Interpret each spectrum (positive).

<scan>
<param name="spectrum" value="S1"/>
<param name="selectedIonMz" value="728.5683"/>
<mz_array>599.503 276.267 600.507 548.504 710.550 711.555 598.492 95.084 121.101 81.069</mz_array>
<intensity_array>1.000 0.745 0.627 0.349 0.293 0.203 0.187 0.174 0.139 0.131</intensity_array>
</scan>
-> Probably HexCer 35:2;O3, C41H77NO9, as [M+H]+. A better scan would help confirm this. Retention 707 s.
Peaks: 81.069: C6H9+ | 95.084: C7H11+ | 121.101: C9H13+ | 276.267: C19H34N+ | 548.504: C35H66NO3+ | 598.492: C39H66O4+• | 599.503: C39H67O4+ | 600.507: C39H68O4+•

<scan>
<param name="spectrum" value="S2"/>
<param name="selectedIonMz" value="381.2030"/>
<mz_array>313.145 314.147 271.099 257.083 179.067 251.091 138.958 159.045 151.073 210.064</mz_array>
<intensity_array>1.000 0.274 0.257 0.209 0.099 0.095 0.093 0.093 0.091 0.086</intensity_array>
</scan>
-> Tentative composition C22H30NaO4+. A better scan would help confirm this. Retention 704 s.

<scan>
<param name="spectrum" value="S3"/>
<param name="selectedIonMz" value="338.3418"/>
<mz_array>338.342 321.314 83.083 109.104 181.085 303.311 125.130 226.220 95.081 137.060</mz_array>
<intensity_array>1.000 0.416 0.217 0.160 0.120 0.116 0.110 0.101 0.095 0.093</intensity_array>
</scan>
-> Composition C22H44NO+; not identified further. Retention 707 s.

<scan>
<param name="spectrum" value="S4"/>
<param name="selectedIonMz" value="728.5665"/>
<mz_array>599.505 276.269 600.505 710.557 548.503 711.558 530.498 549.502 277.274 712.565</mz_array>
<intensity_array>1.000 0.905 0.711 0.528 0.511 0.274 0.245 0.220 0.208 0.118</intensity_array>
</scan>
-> Composition C41H78NO9+; not identified further. A better scan would help confirm this. Retention 706 s.

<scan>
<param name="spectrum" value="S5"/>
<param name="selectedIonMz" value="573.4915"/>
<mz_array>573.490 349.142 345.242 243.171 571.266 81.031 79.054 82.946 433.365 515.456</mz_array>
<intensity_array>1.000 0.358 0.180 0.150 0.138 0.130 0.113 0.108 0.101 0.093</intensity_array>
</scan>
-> Low-mass fragments fit 79.054 C6H7+. Retention 703 s.

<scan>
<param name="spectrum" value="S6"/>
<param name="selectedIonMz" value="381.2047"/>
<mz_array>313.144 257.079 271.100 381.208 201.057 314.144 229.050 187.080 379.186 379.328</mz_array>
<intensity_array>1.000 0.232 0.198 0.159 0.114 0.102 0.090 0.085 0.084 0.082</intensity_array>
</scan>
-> Tentative composition C22H30NaO4+. A better scan would help confirm this. Retention 702 s.

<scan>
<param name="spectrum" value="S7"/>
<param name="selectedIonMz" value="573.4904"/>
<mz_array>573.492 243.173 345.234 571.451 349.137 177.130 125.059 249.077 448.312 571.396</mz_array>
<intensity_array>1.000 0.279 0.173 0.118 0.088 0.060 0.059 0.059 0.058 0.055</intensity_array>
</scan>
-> Low-mass fragments fit 125.059 C7H9O2+. Retention 705 s.

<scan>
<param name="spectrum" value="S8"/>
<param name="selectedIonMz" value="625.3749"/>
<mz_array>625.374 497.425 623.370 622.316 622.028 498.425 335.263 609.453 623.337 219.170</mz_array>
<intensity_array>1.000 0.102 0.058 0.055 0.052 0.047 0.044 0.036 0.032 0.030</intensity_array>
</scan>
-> Unknown. Retention 706 s.

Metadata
Species: Citrus sinensis
Mass spectrometer: maXis 4G
Preparation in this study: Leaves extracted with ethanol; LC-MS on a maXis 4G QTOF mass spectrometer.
Method: maXis 4G LC-MS
Material: leaf
Extract: ethanol
Title: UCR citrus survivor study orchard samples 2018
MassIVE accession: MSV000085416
